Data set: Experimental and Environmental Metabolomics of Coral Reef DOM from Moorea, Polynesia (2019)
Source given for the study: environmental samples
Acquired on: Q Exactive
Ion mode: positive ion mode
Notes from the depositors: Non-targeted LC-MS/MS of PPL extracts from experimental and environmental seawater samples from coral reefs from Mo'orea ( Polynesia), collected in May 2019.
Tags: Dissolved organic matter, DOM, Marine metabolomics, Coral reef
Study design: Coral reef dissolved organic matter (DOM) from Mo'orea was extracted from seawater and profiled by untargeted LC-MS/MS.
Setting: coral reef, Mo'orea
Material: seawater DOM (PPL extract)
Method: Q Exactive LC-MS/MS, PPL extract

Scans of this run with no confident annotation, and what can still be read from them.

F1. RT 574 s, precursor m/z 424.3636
strong (>30%): 89.060 133.086 424.362 [C22H50NO6+ precursor]
medium (5-30%): 85.101 [C6H13+] 177.113 239.149 [C10H23O6+ (loss of C12H27N)] 257.247 407.337 [C22H47O6+ (loss of NH3)]
weak (<5%): 81.070 83.086 85.065 87.044 93.070 [C7H9+] 95.086 [C7H11+] 97.101 99.044 107.086 [C8H11+] 109.065 109.101 [C8H13+] 111.117 117.091 119.086 [C9H11+] 121.101 143.086 145.102 151.097 195.122 389.238
-> [M+NH4]+ of C22H46O6; probably Laureth-5, CCCCCCCCCCCCOCCOCCOCCOCCOCCO or a near isomer. Likely class: Organooxygen compounds. (p = 0.79).
Possible structures for C22H46O6 [M+NH4]+ (probability): Laureth-5, CCCCCCCCCCCCOCCOCCOCCOCCOCCO 0.79 | none of these 0.21

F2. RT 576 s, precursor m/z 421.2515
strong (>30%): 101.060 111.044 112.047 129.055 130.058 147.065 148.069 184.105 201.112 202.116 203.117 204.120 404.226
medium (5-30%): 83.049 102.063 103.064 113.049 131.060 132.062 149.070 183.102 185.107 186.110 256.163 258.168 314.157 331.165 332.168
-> Reads as magnesium adduct ion (MgC18H39NO8+). (p = 0.69)

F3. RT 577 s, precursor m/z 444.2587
strong (>30%): 111.044 [C6H7O2+] 129.055 [C6H9O3+] 201.112 [C10H17O4+] 401.218
medium (5-30%): 81.070 [C6H9+] 93.070 [C7H9+] 95.086 [C7H11+] 101.060 [C5H9O2+] 107.086 [C8H11+] 109.102 [C8H13+] 119.086 [C9H11+] 121.101 [C9H13+] 133.101 [C10H13+] 147.065 [C6H11O4+] 183.102 [C10H15O3+] 329.159
weak (<5%): 83.049 [C5H7O+] 105.070 109.065 123.080 131.086 [C10H11+] 137.096 151.112 157.101 159.117 255.160 [C14H23O4+ (loss of C6H16NNaO4)] 311.149 325.274
-> Best ion formula, uncertain: C20H39NNaO8+. This ion alone may not settle the call. (p = 0.60)

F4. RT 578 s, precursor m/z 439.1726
strong (>30%): 439.173 [C20H32KO8+ precursor]
medium (5-30%): 81.070 [C6H9+] 93.070 [C7H9+] 95.086 [C7H11+] 105.070 [C8H9+] 107.086 [C8H11+] 109.101 [C8H13+] 119.086 [C9H11+] 121.101 [C9H13+] 123.117 [C9H15+] 133.101 [C10H13+] 139.076 [C8H11O2+] 145.101 [C11H13+] 151.112 [C10H15O+] 153.091 [C9H13O2+] 159.117 [C12H15+] 161.096 [C11H13O+] 169.122 [C10H17O2+] 173.096 [C12H13O+] 179.107 [C11H15O2+] 197.096 [C14H13O+] 197.117 [C11H17O3+] 225.092 [C15H13O2+]
weak (<5%): 95.049 [C6H7O+] 125.096 [C8H13O+] 131.086 [C10H11+] 157.101 [C12H13+] 243.102
-> C20H32KO8+; most likely C20H32O8 as [M+K]+. No structure assigned. This ion alone may not settle the call. (p = 0.73)

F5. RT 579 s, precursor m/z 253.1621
strong (>30%): 253.162 [C15H25OS+ precursor]
medium (5-30%): 119.086 [C9H11+ (loss of C6H14OS)] 165.055 179.107 203.180 [C15H23+ (loss of H2OS)] 221.117
weak (<5%): 81.070 [C6H9+ (loss of C9H16OS)] 93.070 [C7H9+ (loss of C8H16OS)] 95.086 [C7H11+ (loss of C8H14OS)] 105.070 [C8H9+ (loss of C7H16OS)] 107.086 [C8H11+ (loss of C7H14OS)] 109.101 [C8H13+ (loss of C7H12OS)] 121.101 [C9H13+ (loss of C6H12OS)] 123.044 123.117 [C9H15+ (loss of C6H10OS)] 133.101 [C10H13+ (loss of C5H12OS)] 135.117 [C10H15+ (loss of C5H10OS)] 137.060 147.117 [C11H15+ (loss of C4H10OS)] 149.133 [C11H17+ (loss of C4H8OS)] 161.133 [C12H17+ (loss of C3H8OS)] 163.075 163.148 [C12H19+ (loss of C3H6OS)] 175.148 [C13H19+ (loss of C2H6OS)] 177.164 [C13H21+ (loss of C2H4OS)] 195.138 197.081 197.117
-> Best ion formula, uncertain: C15H25OS+. A better scan would help confirm this. (p = 0.73)

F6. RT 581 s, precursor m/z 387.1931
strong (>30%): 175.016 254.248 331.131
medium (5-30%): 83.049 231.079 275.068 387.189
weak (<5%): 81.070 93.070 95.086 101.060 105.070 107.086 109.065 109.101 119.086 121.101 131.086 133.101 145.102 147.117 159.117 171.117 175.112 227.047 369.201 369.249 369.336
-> C21H27N2O5+; most likely C21H26N2O5 as [M+H]+. No structure assigned.

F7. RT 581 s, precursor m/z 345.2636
strong (>30%): 81.070 [C6H9+] 85.101 [C6H13+] 95.086 [C7H11+] 113.096 [C7H13O+] 121.101 [C9H13+] 139.112 [C9H15O+] 277.216 [C18H29O2+ (loss of CH8O3)] 295.227 [C18H31O3+ (loss of CH6O2)] 309.243 [C19H33O3+ (loss of 2 H2O)]
medium (5-30%): 79.054 [C6H7+] 93.070 [C7H9+] 97.065 [C6H9O+] 97.101 [C7H13+] 99.081 [C6H11O+] 105.070 [C8H9+] 107.086 [C8H11+] 109.101 [C8H13+] 119.086 [C9H11+] 131.086 [C10H11+] 133.101 [C10H13+] 147.117 [C11H15+ (loss of C8H22O5)] 149.096 [C10H13O+ (loss of C9H24O4)] 151.112 [C10H15O+ (loss of C9H22O4)] 155.107 [C9H15O2+ (loss of C10H22O3)] 165.128 [C11H17O+ (loss of C8H20O4)] 167.107 [C10H15O2+ (loss of C9H22O3)] 183.138 [C11H19O2+ (loss of C8H18O3)] 217.144 [C11H21O4+ (loss of C8H16O)]
-> Tentatively the lipid FA 18:1;O3 methyl ester (C19H36O5, [M+H]+). (p = 0.54)

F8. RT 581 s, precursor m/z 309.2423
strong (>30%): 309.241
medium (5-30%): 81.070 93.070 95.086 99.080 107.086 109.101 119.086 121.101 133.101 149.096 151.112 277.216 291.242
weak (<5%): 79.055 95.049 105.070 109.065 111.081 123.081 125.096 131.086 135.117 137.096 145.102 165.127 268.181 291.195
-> Precursor loses CH4O to 277.216. Fragments with one fitting formula: 165.127 C11H17O+, 151.112 C10H15O+, 149.096 C10H13O+, 137.096 C9H13O+, 135.117 C10H15+, 133.101 C10H13+, 125.096 C8H13O+, 123.081 C8H11O+, 121.101 C9H13+, 119.086 C9H11+, 111.081 C7H11O+, 109.101 C8H13+, 109.065 C7H9O+, 107.086 C8H11+, 105.070 C8H9+, 99.080 C6H11O+, 95.086 C7H11+, 95.049 C6H7O+, 93.070 C7H9+, 81.070 C6H9+, 79.055 C6H7+.

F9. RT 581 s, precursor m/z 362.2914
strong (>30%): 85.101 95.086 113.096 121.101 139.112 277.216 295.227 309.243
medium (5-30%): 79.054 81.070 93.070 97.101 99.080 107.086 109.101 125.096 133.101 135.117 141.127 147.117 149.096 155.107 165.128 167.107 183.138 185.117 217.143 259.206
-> Fragments with one fitting formula: 155.107 C9H15O2+, 149.096 C10H13O+, 147.117 C11H15+, 141.127 C9H17O+, 139.112 C9H15O+, 135.117 C10H15+, 133.101 C10H13+, 125.096 C8H13O+, 121.101 C9H13+, 113.096 C7H13O+, 109.101 C8H13+, 107.086 C8H11+, 99.080 C6H11O+, 97.101 C7H13+, 95.086 C7H11+, 93.070 C7H9+, 85.101 C6H13+, 81.070 C6H9+, 79.054 C6H7+. Candidate ion formulas, none certain: C19H40NO5+, score 0.38.

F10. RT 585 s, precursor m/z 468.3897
strong (>30%): 89.060 133.086
medium (5-30%): 85.101 [C6H13+] 177.112 257.248 [C16H33O2+] 283.175 [C12H27O7+ (loss of C12H27N)] 451.363 [C24H51O7+ (loss of NH3)]
weak (<5%): 81.070 83.086 87.044 93.070 95.086 97.101 [C7H13+] 99.117 107.071 107.086 109.101 111.117 117.091 151.111 184.074 195.123 213.221 221.137 239.149 301.274 407.337 468.386 [C24H54NO7+ precursor]
-> C24H54NO7+; most likely C24H50O7 as [M+NH4]+. No structure assigned. Likely class: Organooxygen compounds. (p = 0.81).
Possible structures for C24H50O7 [M+NH4]+ (probability): Hexaethylene glycol monododecyl ether, CCCCCCCCCCCCOCCOCCOCCOCCOCCOCCO 0.38 | CCCCCCCCCCC(C)OCCOCCOCCOCCOCCOCCO (in silico) 0.05 | none of these 0.57

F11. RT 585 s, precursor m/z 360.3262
strong (>30%): 114.128 [C7H16N+] 163.112 [C11H15O+ (loss of C13H27N)] 247.201
medium (5-30%): 83.086 [C6H11+] 85.101 [C6H13+] 100.112 [C6H14N+] 135.080 [C9H11O+] 149.096 [C10H13O+] 177.127 [C12H17O+ (loss of C12H25N)] 191.143 [C13H19O+ (loss of C11H23N)] 234.185 [C15H24NO+ (loss of C9H18)] 261.216 298.303
weak (<5%): 88.076 93.070 102.091 107.086 112.112 114.092 [C6H12NO+] 121.065 121.101 127.148 133.101 135.117 152.107 205.156 298.341 342.306
-> C24H42NO+; most likely C24H41NO as [M+H]+. No structure assigned. (p = 0.73)

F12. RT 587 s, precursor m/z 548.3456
strong (>30%): 89.060 [C4H9O2+] 133.086 [C6H13O3+] 451.363 [C24H51O7+ (loss of H3NO3S)]
medium (5-30%): 85.101 [C6H13+] 177.112 [C8H17O4+] 257.248 [C16H33O2+] 283.175 [C12H27O7+] 468.390
weak (<5%): 83.086 87.044 93.070 97.101 [C7H13+] 99.117 107.071 111.117 113.133 117.091 119.085 143.086 169.195 195.123 213.222 221.138 239.149 258.280 301.274 [C18H37O3+] 363.310 407.339
-> Tentatively CCCCCCCCCCCCOCCOCCOCCOCCOCCOCCOS(=O)(=O)O or a related isomer (C24H50O10S, [M+NH4]+). Likely class: Organic sulfuric acids and derivatives. (p = 0.70).
Possible structures for C24H50O10S [M+NH4]+ (probability): CCCCCCCCCCCCOCCOCCOCCOCCOCCOCCOS(=O)(=O)O 0.70 | none of these 0.30

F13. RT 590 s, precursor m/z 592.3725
strong (>30%): 89.060 [C4H9O2+] 133.086 [C6H13O3+] 495.389 [C26H55O8+ (loss of H3NO3S)]
medium (5-30%): 85.101 [C6H13+] 117.091 [C6H13O2+] 177.112 [C8H17O4+] 257.248 [C16H33O2+] 301.274 [C18H37O3+] 327.202 [C14H31O8+] 512.416
weak (<5%): 83.086 87.044 [C4H7O2+] 97.101 [C7H13+] 99.117 107.070 111.117 113.132 131.070 169.195 195.123 213.221 221.138 239.149 283.175 407.337 451.363
-> Tentatively CCCCCCCCCCCCOCCOCCOCCOCCOCCOCCOCCOS(=O)(=O)O or a related isomer (C26H54O11S, [M+NH4]+). Likely class: Organic sulfuric acids and derivatives. (p = 0.57).
Possible structures for C26H54O11S [M+NH4]+ (probability): CCCCCCCCCCCCOCCOCCOCCOCCOCCOCCOCCOS(=O)(=O)O 0.57 | none of these 0.43

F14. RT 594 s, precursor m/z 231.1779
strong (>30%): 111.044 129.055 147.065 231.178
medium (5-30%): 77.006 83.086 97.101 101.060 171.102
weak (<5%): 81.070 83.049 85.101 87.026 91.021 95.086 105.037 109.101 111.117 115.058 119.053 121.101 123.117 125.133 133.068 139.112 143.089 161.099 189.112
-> Composition C13H27OS+; not identified further. A better scan would help confirm this. Much of the strong signal is not assigned to this ion.

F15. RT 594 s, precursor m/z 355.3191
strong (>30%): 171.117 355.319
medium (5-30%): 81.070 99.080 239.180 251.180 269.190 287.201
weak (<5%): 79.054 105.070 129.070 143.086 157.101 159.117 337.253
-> Fragments with one fitting formula: 99.080 C6H11O+, 81.070 C6H9+.

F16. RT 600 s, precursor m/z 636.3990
strong (>30%): 89.060 [C4H9O2+] 133.086 [C6H13O3+] 539.416 [C28H59O9+ (loss of H3NO3S)]
medium (5-30%): 85.101 [C6H13+] 87.044 [C4H7O2+] 117.091 [C6H13O2+] 177.112 [C8H17O4+] 257.248 [C16H33O2+] 301.274 [C18H37O3+] 371.228 [C16H35O9+] 556.442
weak (<5%): 83.086 93.070 97.101 99.117 107.086 109.101 111.117 113.133 131.070 161.117 213.222 221.138 239.148 283.175 327.201 451.364 495.393
-> [M+NH4]+ of C28H58O12S; probably CCCCCCCCCCCCOCCOCCOCCOCCOCCOCCOCCOCCOS(=O)(=O)O or a near isomer. Likely class: Organic sulfuric acids and derivatives. (p = 0.72).
Possible structures for C28H58O12S [M+NH4]+ (probability): CCCCCCCCCCCCOCCOCCOCCOCCOCCOCCOCCOCCOS(=O)(=O)O 0.72 | none of these 0.28

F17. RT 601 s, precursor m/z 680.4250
strong (>30%): 89.060 [C4H9O2+] 133.086 [C6H13O3+]
medium (5-30%): 85.101 [C6H13+] 87.044 [C4H7O2+] 117.091 [C6H13O2+] 177.112 [C8H17O4+] 257.248 [C16H33O2+] 301.274 [C18H37O3+] 583.442 [C30H63O10+ (loss of H3NO3S)] 600.469
weak (<5%): 83.086 97.101 [C7H13+] 99.117 107.070 111.117 113.133 131.070 161.117 169.195 175.097 213.221 221.138 283.175 309.191 327.202 415.254 [C18H39O10+] 495.390 539.414
-> Tentatively CCCCCCCCCCCCOCCOCCOCCOCCOCCOCCOCCOCCOCCOS(=O)(=O)O or a related isomer (C30H62O13S, [M+NH4]+). Likely class: Organic sulfuric acids and derivatives. (p = 0.54).
Possible structures for C30H62O13S [M+NH4]+ (probability): CCCCCCCCCCCCOCCOCCOCCOCCOCCOCCOCCOCCOCCOS(=O)(=O)O 0.54 | none of these 0.46

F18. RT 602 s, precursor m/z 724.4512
strong (>30%): 89.060 [C4H9O2+] 133.086 [C6H13O3+]
medium (5-30%): 85.101 [C6H13+] 87.044 [C4H7O2+] 117.091 [C6H13O2+] 177.112 [C8H17O4+] 257.248 [C16H33O2+] 301.274 [C18H37O3+] 627.468 [C32H67O11+ (loss of H3NO3S)] 644.495
weak (<5%): 83.086 97.101 [C7H13+] 99.117 107.070 111.117 113.132 131.070 161.118 175.097 213.221 221.139 283.175 309.192 459.280
-> Tentatively CCCCCCCCCCCCOCCOCCOCCOCCOCCOCCOCCOCCOCCOCCOS(=O)(=O)O or a related isomer (C32H66O14S, [M+NH4]+). Likely class: Organic sulfuric acids and derivatives. (p = 0.66).
Possible structures for C32H66O14S [M+NH4]+ (probability): CCCCCCCCCCCCOCCOCCOCCOCCOCCOCCOCCOCCOCCOCCOS(=O)(=O)O 0.66 | none of these 0.34

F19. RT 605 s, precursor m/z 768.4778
strong (>30%): 89.060 [C4H9O2+] 133.086 [C6H13O3+]
medium (5-30%): 85.101 [C6H13+] 87.044 [C4H7O2+] 117.091 [C6H13O2+] 177.112 [C8H17O4+] 257.248 [C16H33O2+] 301.274 [C18H37O3+] 671.495 [C34H71O12+ (loss of H3NO3S)] 688.521
weak (<5%): 83.086 91.075 97.101 [C7H13+] 99.117 107.070 111.117 113.132 131.070 161.117 175.097 213.222 221.139 283.176 309.191 503.307
-> C34H74NO15S+; most likely C34H70O15S as [M+NH4]+. No structure assigned. (p = 0.79).
Possible structures for C34H70O15S [M+NH4]+ (probability): CCCCCCCCCCCCOCCOCCOCCOCCOCCOCCOCCOCCOCCOCCOCCOS(=O)(=O)O 0.47 | none of these 0.53
